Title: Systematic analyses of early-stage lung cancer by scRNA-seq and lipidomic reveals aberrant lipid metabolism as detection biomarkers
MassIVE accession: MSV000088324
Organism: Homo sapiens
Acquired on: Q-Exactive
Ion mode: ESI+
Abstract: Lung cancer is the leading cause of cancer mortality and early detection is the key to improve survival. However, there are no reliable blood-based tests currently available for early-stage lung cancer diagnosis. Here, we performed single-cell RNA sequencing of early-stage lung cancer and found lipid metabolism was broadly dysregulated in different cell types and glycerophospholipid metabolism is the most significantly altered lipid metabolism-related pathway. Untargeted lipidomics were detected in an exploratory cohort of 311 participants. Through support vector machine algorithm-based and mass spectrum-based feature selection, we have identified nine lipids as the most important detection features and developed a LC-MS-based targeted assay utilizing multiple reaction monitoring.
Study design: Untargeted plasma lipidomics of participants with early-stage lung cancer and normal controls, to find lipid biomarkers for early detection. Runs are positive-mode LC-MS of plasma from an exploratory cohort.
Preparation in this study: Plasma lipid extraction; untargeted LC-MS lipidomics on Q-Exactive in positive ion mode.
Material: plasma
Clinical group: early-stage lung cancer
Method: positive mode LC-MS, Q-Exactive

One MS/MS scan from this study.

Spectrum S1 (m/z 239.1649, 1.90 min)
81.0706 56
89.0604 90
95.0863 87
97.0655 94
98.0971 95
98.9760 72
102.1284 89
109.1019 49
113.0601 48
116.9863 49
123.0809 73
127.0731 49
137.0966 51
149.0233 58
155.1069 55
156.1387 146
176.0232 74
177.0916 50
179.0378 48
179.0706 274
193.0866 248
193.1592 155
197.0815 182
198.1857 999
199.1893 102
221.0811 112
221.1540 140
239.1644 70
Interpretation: Tentative composition C14H23O3+. Much of the strong signal is not assigned to this ion.
